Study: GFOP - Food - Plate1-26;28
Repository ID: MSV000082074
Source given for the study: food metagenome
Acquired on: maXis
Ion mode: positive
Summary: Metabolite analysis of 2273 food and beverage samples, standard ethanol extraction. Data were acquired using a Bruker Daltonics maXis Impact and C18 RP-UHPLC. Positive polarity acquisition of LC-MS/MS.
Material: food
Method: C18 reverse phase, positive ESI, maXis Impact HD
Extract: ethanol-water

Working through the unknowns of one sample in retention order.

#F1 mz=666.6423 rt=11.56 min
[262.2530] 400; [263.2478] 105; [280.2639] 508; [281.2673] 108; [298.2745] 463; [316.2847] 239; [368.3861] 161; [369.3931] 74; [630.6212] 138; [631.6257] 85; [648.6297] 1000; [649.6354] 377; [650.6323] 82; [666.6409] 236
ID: Fragments: 648.6297 C42H82NO3+, 298.2745 C18H36NO2+, 280.2639 C18H34NO+, 262.2530 C18H32N+. A weak lead: Cer 42:1;O3, C42H83NO4, [M+H]+. Estimated probability 0.53.

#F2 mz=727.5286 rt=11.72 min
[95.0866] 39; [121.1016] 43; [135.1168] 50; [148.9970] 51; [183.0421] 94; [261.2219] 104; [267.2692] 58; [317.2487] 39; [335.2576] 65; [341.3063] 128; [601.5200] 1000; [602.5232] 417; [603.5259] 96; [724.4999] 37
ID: Peaks explained: 601.5200 C39H69O4+, 341.3063 C21H41O3+, 335.2576 C21H35O3+, 261.2219 C18H29O+. Likely formula C41H75O8P ([M+H]+, ion C41H76O8P+). Likely class: Glycerophospholipids. Estimated probability 0.93.
Possible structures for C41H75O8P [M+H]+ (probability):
- CCC=CCC=CCC=CCCCCCCCC(=O)OC(COC(=O)CCCCCCCCCCCCCCCCC)COP(=O)(O)OCC, p=0.30
- CCCCCC=CCC=CCCCCCCCCCC(=O)OC(COC(=O)CCCCCCCC=CCCCCCC)COP(=O)(O)OCC, p=0.05
- something else, p=0.65

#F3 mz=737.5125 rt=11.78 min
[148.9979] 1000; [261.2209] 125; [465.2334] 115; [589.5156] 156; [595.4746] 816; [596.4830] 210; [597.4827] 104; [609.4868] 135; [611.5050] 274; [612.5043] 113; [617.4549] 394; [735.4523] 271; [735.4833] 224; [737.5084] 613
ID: Fragment formulas: 595.4746 C39H63O4+, 261.2209 C18H29O+, 148.9979 C2H7NaO4P+. Likely formula C40H75O8P ([M+Na]+, ion C40H75NaO8P+). Likely class: Glycerophospholipids. Estimated probability 0.96.
Possible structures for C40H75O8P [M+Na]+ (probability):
- CCCCCC=CCC=CCCCCCCCC(=O)OC(COC(=O)CCCCCCCCCCCCCCCC)COP(=O)(O)OCC, p=0.12
- CCCCCC=CCC=CCCCCCCCCCC(=O)OC(COC(=O)CCCCCCCCCCCCCC)COP(=O)(O)OCC, p=0.07
- CCCCCCC=CCC=CCCCCCCCC(=O)OC(COC(=O)CCCCCCCCCCCCCCC)COP(=O)(O)OCC, p=0.06
- CCCC=CCCCCCCCC(=O)OCC(COP(=O)(O)OCC)OC(=O)CCCCCCCCCCCC=CCCCCCCCC, p=0.04
- something else, p=0.71
